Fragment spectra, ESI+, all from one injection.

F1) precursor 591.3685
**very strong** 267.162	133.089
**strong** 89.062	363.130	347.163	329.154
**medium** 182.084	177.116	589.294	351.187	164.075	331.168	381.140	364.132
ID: Fragments with one fitting formula: 89.062 C4H9O2+. Retention 203 s.

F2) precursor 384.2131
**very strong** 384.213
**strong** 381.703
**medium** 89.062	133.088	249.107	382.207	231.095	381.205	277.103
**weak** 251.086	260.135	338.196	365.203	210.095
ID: Fragments with one fitting formula: 89.062 C4H9O2+. Retention 215 s.

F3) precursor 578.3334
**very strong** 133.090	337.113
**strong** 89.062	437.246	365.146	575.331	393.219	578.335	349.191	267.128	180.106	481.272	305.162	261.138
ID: Fragments with one fitting formula: 89.062 C4H9O2+. Retention 226 s.

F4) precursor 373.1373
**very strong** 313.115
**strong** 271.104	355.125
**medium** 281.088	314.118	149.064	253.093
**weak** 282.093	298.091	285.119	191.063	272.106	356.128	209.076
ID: Neutral losses: H2O to 355.125, C2H4O2 to 313.115. Retention 229 s.

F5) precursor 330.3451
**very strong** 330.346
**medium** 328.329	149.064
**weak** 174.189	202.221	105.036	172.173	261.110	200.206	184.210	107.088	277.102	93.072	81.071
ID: Fragments with one fitting formula: 107.088 C8H11+, 93.072 C7H9+, 81.071 C6H9+. Retention 240 s.

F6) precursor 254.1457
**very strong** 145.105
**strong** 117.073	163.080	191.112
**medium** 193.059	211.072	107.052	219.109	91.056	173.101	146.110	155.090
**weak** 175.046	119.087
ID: Neutral losses: H2O + NH3 to 219.109, C3H9NO2 to 163.080. Retention 243 s.

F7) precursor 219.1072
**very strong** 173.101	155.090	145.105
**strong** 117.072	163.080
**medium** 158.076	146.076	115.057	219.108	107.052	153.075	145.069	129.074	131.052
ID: Neutral losses: CH2O2 to 173.101, CH2O2 + H2O to 155.090, C2H2O3 to 145.105. Tentative formulas, best first: C10H19O3S+ (score 0.64, explains 93%). The first would be C10H18O3S as [M+H]+. If C10H19O3S+: peaks explained: 173.101 C9H17OS+, 163.080 C7H15O2S+, 155.090 C9H15S+, 153.075 C9H13S+, 145.105 C8H17S+, 145.069 C7H13OS+, 131.052 C6H11OS+, 129.074 C7H13S+, 117.072 C6H13S+, 115.057 C6H11S+, 107.052 C4H11OS+. Retention 243 s.

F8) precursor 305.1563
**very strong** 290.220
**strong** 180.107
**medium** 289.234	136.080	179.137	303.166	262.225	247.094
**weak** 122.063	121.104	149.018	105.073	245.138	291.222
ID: Unassigned. Retention 253 s.

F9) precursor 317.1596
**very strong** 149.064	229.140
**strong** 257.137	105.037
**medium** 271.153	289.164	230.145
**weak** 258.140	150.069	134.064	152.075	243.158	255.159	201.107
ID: Neutral losses: CO to 289.164, CH2O2 to 271.153, C2H4O2 to 257.137. Retention 271 s.

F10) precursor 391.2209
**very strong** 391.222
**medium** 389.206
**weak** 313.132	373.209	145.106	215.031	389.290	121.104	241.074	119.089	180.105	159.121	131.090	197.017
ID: Neutral losses: H2O to 373.209. Retention 275 s.

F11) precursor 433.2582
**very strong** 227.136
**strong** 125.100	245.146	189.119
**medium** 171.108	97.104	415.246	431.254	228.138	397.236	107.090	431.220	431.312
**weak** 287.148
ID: Neutral losses: H2O to 415.246, 2 H2O to 397.236. Retention 291 s.

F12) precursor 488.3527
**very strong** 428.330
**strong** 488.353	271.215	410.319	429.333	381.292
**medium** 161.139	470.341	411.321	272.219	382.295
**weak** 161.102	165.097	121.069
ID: Neutral losses: H2O to 470.341, C2H4O2 to 428.330. Retention 292 s.

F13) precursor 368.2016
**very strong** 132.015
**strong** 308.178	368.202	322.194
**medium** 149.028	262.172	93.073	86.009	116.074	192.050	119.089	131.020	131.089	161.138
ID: Neutral losses: CH2O2 to 322.194, C2H4O2 to 308.178. Retention 292 s.

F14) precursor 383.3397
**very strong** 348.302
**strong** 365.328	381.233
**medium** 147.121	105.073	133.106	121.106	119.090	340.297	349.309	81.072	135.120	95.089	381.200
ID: Neutral losses: H2O to 365.328, H2O + NH3 to 348.302. Retention 295 s.

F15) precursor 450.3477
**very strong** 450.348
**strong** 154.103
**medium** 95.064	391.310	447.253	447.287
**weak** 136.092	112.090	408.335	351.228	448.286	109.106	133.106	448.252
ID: Neutral losses: C2H2O to 408.335. Retention 298 s.

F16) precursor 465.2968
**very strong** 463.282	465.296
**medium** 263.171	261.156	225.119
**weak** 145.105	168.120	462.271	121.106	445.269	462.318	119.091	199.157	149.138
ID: Fragments with one fitting formula: 149.138 C5H17N4O+. Retention 301 s.

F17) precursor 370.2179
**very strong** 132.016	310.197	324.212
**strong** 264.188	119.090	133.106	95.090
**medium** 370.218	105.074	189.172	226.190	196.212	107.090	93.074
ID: Neutral losses: CH2O2 to 324.212, C2H4O2 to 310.197. Retention 307 s.

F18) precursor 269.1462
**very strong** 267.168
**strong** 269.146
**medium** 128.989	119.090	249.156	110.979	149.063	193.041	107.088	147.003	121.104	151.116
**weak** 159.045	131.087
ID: Not annotated. Retention 318 s.

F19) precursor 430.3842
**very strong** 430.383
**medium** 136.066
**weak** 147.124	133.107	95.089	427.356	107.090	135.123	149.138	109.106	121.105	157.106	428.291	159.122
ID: Fragments with one fitting formula: 149.138 C5H17N4O+, 147.124 C5H15N4O+. Retention 319 s.

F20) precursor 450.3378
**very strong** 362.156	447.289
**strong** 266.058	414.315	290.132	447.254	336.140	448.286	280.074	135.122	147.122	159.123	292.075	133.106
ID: Neutral losses: 2 H2O to 414.315. Retention 319 s.

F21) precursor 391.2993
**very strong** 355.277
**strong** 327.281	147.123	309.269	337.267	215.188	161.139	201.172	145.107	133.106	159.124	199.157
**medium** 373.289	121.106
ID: Neutral losses: H2O to 373.289, 2 H2O to 355.277, 3 H2O to 337.267, CH2O2 + H2O to 327.281. Fragments with one fitting formula: 161.139 C6H17N4O+. Retention 323 s.

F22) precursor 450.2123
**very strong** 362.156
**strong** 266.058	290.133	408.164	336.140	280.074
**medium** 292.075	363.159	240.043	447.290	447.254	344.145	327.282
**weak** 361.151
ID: Neutral losses: C3H6 to 408.164. Retention 323 s.

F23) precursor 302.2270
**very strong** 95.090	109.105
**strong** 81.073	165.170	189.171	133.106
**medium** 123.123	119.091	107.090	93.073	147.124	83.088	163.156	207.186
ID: Fragments with one fitting formula: 163.156 C6H19N4O+, 147.124 C5H15N4O+. Retention 327 s.

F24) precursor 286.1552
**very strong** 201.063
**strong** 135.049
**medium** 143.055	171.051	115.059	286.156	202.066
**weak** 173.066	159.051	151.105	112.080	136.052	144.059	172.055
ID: Likely formula C16H19N3O2 ([M+H]+, ion C16H20N3O2+). Much of the strong signal is not assigned to this ion. Retention 328 s.

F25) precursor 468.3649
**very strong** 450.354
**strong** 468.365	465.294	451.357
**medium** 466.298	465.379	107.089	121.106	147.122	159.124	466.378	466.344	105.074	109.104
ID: Neutral losses: H2O to 450.354. Retention 335 s.

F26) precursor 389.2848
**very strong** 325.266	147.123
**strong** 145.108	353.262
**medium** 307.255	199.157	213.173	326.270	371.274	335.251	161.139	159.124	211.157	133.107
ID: Neutral losses: H2O to 371.274, 2 H2O to 353.262, 3 H2O to 335.251, CH2O2 + H2O to 325.266. Fragments with one fitting formula: 161.139 C6H17N4O+. Retention 342 s.

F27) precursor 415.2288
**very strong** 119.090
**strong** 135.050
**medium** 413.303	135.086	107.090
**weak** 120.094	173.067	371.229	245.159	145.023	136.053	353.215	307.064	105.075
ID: Unassigned. Retention 348 s.

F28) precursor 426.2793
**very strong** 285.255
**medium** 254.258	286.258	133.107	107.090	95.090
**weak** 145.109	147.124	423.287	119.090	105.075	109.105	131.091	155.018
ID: Fragments with one fitting formula: 147.124 C5H15N4O+. Retention 349 s.

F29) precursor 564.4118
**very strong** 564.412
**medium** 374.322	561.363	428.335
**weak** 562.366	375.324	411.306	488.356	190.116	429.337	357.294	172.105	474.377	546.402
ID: Not annotated. Retention 350 s.

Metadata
Sample origin: Homo sapiens
Mass spectrometer: impact
Study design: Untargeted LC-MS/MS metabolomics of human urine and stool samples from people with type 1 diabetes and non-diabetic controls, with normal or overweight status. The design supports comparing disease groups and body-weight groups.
Run details: material: Urine; method: C18 RP-UHPLC, positive mode, Bruker Maxis Impact
Title: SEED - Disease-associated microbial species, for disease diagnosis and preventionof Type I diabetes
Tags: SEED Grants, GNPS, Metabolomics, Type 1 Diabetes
